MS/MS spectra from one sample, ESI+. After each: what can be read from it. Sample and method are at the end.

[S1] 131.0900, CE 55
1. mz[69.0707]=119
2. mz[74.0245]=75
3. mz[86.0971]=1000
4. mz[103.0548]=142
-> Tentative composition C6H12NO2+. The selected precursor is its M+1 isotope peak. The spectrum may be mixed. Elutes at 9.8 min.

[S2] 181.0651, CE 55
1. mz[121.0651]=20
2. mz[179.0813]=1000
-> C13H9O+; most likely C13H8O as [M+H]+. No structure assigned. Some main peaks are unassigned, so the spectrum may be mixed. The spectrum may be mixed. Elutes at 9.8 min.

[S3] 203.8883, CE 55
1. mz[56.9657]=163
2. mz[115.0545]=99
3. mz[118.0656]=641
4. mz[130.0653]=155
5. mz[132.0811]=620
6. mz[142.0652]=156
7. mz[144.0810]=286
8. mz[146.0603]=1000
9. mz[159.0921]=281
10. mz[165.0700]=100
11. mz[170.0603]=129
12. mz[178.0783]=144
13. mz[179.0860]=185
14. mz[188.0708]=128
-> Not annotated. Elutes at 9.8 min.

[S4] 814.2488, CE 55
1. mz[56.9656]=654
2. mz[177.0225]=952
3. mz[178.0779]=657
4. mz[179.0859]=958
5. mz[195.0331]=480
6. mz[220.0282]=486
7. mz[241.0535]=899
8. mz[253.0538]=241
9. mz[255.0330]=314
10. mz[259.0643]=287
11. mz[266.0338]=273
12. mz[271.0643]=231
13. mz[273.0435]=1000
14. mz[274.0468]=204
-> No annotation. The spectrum may be mixed. Elutes at 9.8 min.

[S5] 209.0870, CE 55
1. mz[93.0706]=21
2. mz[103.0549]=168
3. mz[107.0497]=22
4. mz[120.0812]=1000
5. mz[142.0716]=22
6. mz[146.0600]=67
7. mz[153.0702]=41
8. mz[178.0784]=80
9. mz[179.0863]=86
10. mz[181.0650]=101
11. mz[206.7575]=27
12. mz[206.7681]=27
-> Small ions: 120.0812 C8H10N+. Elutes at 9.8 min.

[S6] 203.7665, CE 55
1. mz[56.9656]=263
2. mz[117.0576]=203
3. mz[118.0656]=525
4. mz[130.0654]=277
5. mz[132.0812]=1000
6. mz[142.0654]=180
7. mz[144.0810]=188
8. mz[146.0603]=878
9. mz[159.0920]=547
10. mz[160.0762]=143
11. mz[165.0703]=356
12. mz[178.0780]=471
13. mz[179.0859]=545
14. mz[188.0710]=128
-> Not annotated. Elutes at 9.8 min.

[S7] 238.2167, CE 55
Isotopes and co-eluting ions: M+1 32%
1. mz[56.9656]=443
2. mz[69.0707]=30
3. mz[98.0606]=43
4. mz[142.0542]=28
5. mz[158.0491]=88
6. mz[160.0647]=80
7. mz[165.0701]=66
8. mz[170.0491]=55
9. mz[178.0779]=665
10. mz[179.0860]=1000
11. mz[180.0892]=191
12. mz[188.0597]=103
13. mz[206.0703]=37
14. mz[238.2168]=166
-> Tentative composition C15H28NO+. The call may need more than this one scan. Some main peaks are unassigned, so the spectrum may be mixed. Elutes at 9.8 min.

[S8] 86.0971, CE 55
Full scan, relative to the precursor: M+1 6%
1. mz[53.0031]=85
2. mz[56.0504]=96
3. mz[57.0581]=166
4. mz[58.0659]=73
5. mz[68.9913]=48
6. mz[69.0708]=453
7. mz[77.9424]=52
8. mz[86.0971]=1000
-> Precursor loses NH3 to 69.0708, C2H4 to 58.0659. Small ions: 58.0659 C3H8N+. Elutes at 9.9 min.

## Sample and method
Organism or sample type: Bacteroides fragilis
Instrument: Thermo Q-Exactive HF
Preparation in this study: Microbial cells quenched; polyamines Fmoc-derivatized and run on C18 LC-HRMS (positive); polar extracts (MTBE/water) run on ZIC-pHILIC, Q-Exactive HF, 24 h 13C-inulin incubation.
Sample metadata: material: microbial cells; strain: ATCC 25285; treatment: 13C-labelled inulin tracer; method: Fmoc-derivatization-LC-HRMS; time: 24 h
Dataset: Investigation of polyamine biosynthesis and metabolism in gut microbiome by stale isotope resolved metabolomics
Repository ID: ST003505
